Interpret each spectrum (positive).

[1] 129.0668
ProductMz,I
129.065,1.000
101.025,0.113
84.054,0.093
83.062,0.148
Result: Best ion formula, uncertain: C5H9N2O2+. May be an in-source fragment. RT = 170 s

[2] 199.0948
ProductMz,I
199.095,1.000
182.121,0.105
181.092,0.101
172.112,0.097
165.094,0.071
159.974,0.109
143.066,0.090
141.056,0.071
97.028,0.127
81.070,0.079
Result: Composition C8H16NaO4+; not identified further. Another ion of the same compound would help confirm this. RT = 162 s

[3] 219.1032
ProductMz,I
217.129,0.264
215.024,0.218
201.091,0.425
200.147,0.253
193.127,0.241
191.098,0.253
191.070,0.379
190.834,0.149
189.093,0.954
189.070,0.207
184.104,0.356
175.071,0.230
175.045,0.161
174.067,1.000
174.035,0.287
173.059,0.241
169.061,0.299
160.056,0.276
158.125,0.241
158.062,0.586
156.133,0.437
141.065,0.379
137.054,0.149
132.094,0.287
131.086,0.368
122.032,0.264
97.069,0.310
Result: Composition C13H15O3+; not identified further. A better scan would help confirm this. RT = 167 s

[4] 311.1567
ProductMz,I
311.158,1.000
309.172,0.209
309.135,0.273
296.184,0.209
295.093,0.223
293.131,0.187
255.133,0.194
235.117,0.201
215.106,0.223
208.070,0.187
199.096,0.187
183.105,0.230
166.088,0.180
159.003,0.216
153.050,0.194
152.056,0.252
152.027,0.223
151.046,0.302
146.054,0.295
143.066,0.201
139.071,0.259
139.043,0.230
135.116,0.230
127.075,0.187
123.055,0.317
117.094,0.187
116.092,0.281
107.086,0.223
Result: Best ion formula, uncertain: C13H24N2NaO5+. Another ion of the same compound would help confirm this. Estimated probability 0.85. RT = 161 s.
Peaks:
- 107.086 = C8H11+
- 123.055 = C6H7N2O+
- 127.075 = C7H11O2+
- 139.071 = C3H11N2O4+
- 151.046 = C5H8N2NaO2+
- 152.056 = C4H10NO5+
- 153.050 = C3H9N2O5+
- 311.158 = C13H24N2NaO5+ (precursor)

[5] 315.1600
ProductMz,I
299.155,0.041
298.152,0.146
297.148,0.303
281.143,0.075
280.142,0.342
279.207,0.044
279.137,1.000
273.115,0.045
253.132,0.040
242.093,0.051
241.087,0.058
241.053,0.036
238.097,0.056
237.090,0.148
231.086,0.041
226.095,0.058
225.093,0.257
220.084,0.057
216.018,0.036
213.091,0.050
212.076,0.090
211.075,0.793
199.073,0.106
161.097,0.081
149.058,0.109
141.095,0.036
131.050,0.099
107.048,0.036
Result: [M+H]+ of C19H22O4; a weak lead is Oc1ccc2cc1Oc1ccc(cc1)CCC(O)CC(O)CC2 or something close to it. Estimated probability 0.51. RT = 165 s.
Peaks:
- 131.050 = C9H7O+
- 149.058 = C9H9O2+
- 161.097 = C11H13O+
- 211.075 = C14H11O2+
- 213.091 = C14H13O2+
- 225.093 = C15H13O2+
- 237.090 = C16H13O2+
- 241.087 = C15H13O3+
- 273.115 = C16H17O4+
- 279.137 = C19H19O2+
- 297.148 = C19H21O3+
Possible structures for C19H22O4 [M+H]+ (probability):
- Oc1ccc2cc1Oc1ccc(cc1)CCC(O)CC(O)CC2: 0.32
- Oc1ccc2cc1Oc1ccc(cc1)CCCCC(O)C(O)C2 (in silico): 0.04
- Oc1ccc2cc1Oc1ccc(cc1)C(O)CCCC(O)CC2: 0.04
- Oc1ccc2cc1Oc1ccc(cc1)C(O)CC(O)CCCC2: 0.03
- something else: 0.57

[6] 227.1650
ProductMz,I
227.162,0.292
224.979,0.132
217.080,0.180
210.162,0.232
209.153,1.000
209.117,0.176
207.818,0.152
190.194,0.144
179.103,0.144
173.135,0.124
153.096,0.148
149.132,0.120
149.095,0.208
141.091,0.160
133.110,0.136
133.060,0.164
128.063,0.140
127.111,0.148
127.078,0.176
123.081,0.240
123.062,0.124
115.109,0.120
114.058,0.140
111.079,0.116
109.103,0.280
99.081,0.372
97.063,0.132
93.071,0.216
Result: Best ion formula, uncertain: C13H23O3+. RT = 163 s

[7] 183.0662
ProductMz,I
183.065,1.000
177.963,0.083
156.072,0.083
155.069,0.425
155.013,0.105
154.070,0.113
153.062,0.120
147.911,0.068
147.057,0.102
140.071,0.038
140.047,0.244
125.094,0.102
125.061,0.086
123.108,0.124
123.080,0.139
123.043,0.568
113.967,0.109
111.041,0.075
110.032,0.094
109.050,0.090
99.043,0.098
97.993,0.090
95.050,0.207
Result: [M+H]+ of C9H10O4; a weak lead is Syringaldehyde, COc1cc(C=O)cc(OC)c1O or something close to it. Estimated probability 0.63. RT = 160 s.
Peaks:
- 95.050 = C6H7O+
- 99.043 = C5H7O2+
- 123.043 = C7H7O2+
- 125.061 = C7H9O2+
- 155.069 = C8H11O3+
- 183.065 = C9H11O4+ (precursor)
Possible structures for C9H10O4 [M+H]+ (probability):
- Syringaldehyde, COc1cc(C=O)cc(OC)c1O: 0.43
- 6-methoxy-3,5-dimethyl-4-oxopyran-2-carbaldehyde, COc1oc(C=O)c(C)c(=O)c1C: 0.08
- 2,5-dihydroxy-4-methoxy-3-methylbenzaldehyde, COc1c(O)cc(C=O)c(O)c1C: 0.06
- something else: 0.43

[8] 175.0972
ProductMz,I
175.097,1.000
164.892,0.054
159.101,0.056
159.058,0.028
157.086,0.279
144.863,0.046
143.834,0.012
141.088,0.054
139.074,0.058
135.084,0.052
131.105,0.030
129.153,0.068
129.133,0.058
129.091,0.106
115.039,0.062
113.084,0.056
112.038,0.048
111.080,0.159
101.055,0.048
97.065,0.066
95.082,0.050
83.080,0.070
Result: Ion C8H15O4+, likely [M+H]+ of C8H14O4; structure open. Estimated probability 0.73. RT = 160 s.
Peaks:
- 97.065 = C6H9O+
- 111.080 = C7H11O+
- 115.039 = C5H7O3+
- 129.091 = C7H13O2+
- 139.074 = C8H11O2+
- 157.086 = C8H13O3+
- 175.097 = C8H15O4+ (precursor)

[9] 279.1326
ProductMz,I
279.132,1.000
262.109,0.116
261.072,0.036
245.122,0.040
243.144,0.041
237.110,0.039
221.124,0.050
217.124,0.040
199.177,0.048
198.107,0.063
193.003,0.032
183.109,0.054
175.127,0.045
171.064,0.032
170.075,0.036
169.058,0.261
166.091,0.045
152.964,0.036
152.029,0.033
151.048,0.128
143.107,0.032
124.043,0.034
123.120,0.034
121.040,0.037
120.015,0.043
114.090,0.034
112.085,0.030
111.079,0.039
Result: Composition C12H20N2NaO4+; not identified further. Another ion of the same compound would help confirm this. RT = 168 s

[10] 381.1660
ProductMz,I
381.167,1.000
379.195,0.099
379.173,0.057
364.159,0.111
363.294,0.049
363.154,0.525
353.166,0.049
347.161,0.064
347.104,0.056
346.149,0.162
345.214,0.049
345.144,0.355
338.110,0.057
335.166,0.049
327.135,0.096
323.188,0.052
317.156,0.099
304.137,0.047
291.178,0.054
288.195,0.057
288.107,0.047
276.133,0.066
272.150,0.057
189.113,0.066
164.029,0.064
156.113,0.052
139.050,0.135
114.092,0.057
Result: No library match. No confident formula. Losses from the precursor: H2O to 363.154, 2 H2O to 345.144, 3 H2O to 327.135. RT = 170 s

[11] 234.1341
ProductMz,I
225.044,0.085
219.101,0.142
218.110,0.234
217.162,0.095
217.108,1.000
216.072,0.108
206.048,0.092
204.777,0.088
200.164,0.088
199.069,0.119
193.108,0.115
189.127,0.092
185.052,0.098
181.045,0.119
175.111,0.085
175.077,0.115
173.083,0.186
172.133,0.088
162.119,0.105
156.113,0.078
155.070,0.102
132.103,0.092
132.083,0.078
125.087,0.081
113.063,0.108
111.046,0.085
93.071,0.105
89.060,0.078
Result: Best ion formula, uncertain: C10H20NO5+. Estimated probability 0.82. RT = 165 s.
Peaks:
- 89.060 = C4H9O2+
- 93.071 = C7H9+
- 111.046 = C6H7O2+
- 155.070 = C8H11O3+
- 172.133 = C9H18NO2+
- 193.108 = C8H17O5+
- 217.108 = C10H17O5+
Possible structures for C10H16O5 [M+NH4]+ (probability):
- Lactone G (AA-DEG), O=C1CCCCC(=O)OCCOCCO1: 0.13
- something else: 0.87

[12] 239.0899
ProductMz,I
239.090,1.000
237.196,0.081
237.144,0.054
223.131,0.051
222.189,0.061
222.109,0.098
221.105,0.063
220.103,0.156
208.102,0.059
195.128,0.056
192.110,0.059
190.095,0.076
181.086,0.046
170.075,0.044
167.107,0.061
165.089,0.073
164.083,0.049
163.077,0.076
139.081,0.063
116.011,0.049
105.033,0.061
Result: Best ion formula, uncertain: C10H16NaO5+. Another ion of the same compound would help confirm this. RT = 164 s

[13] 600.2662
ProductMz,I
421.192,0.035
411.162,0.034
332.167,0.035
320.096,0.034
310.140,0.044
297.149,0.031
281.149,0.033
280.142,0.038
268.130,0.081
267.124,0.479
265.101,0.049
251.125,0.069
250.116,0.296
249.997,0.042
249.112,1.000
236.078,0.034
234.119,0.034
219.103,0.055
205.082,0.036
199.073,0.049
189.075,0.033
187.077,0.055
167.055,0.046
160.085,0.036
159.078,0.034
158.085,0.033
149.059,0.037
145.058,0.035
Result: [M+NH4]+ of C28H38O13; a weak lead is Lyoniresinol 9'-glucoside, COc1cc(C2c3c(cc(OC)c(O)c3OC)CC(CO)C2COC2OC(CO)C(O)C(O)C2O)cc(OC)c1O or something close to it. Estimated probability 0.54. RT = 164 s.
Peaks:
- 167.055 = C5H11O6+
- 187.077 = C12H11O2+
- 219.103 = C13H15O3+
- 249.112 = C14H17O4+
- 251.125 = C14H19O4+
- 265.101 = C21H13+
- 267.124 = C14H19O5+
Possible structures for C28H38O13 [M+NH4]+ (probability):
- Lyoniresinol 9'-glucoside, COc1cc(C2c3c(cc(OC)c(O)c3OC)CC(CO)C2COC2OC(CO)C(O)C(O)C2O)cc(OC)c1O: 0.54
- Lyoniresinol 9-glucoside, COc1cc(C2c3c(cc(OC)c(O)c3OC)CC(COC3OC(CO)C(O)C(O)C3O)C2CO)cc(OC)c1O: 0.17
- something else: 0.29

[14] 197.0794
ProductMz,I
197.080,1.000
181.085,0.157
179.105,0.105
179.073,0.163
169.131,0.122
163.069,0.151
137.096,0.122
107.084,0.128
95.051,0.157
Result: Best ion formula, uncertain: C8H14NaO4+. Another ion of the same compound would help confirm this. RT = 160 s

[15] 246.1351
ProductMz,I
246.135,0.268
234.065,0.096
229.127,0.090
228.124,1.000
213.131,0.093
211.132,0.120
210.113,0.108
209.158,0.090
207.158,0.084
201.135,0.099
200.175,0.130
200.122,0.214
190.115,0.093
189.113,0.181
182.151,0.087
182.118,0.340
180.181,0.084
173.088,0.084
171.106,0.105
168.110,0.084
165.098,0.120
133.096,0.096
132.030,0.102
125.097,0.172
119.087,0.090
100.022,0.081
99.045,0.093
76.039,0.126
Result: Best ion formula, uncertain: C11H20NO5+. Estimated probability 0.58. RT = 159 s.
Peaks:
- 76.039 = C2H6NO2+
- 99.045 = C5H7O2+
- 119.087 = C9H11+
- 125.097 = C8H13O+
- 132.030 = C4H6NO4+
- 182.118 = C10H16NO2+
- 189.113 = C9H17O4+
- 210.113 = C11H16NO3+
- 228.124 = C11H18NO4+
- 246.135 = C11H20NO5+ (precursor)

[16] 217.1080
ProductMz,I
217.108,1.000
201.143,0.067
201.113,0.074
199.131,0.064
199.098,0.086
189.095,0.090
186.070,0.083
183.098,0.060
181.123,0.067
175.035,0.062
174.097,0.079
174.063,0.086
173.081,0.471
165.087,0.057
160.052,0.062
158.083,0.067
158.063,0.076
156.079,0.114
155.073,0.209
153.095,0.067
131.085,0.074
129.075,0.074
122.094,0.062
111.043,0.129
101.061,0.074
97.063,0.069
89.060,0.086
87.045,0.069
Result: Composition C10H17O5+; not identified further. A better scan would help confirm this. RT = 164 s

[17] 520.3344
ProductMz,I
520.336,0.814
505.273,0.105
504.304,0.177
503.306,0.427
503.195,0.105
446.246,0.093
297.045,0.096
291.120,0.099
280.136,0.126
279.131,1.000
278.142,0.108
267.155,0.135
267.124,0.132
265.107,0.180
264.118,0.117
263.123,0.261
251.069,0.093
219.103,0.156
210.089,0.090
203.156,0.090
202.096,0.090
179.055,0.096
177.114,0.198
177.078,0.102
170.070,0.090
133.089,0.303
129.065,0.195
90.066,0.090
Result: Best ion formula, uncertain: C22H50NO12+. A better scan would help confirm this. Estimated probability 0.71. RT = 168 s.
Peaks:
- 177.078 = C7H13O5+
- 177.114 = C8H17O4+
- 179.055 = C6H11O6+
- 219.103 = C13H15O3+
- 265.107 = C14H17O5+
- 267.124 = C14H19O5+
- 503.306 = C22H47O12+
- 504.304 = C21H46NO12+
- 520.336 = C22H50NO12+ (precursor)

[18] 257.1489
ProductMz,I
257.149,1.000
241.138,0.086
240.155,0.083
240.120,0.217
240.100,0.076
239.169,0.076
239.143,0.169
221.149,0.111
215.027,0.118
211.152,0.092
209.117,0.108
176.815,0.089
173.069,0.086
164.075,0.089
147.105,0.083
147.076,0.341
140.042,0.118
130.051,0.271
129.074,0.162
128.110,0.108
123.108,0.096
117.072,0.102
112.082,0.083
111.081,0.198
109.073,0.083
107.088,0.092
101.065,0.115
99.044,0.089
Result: Best ion formula, uncertain: C12H21N2O4+. RT = 158 s

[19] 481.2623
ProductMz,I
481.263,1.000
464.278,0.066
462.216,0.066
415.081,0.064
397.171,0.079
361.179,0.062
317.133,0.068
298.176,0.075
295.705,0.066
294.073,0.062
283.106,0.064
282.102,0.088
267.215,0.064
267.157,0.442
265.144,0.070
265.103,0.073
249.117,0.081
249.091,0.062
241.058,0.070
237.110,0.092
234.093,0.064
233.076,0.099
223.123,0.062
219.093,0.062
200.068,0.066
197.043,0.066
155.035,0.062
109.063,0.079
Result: Composition C20H42NaO11+; not identified further. Another ion of the same compound would help confirm this. RT = 163 s

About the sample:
Organism: Homo sapiens
Instrument: maXis
Preparation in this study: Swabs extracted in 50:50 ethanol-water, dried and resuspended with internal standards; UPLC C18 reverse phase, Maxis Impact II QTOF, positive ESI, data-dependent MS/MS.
Time: Week 11
Clinical group: healthy
Material: skin swab, armpit
Method: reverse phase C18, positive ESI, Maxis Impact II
Title: Lululemon clothes study
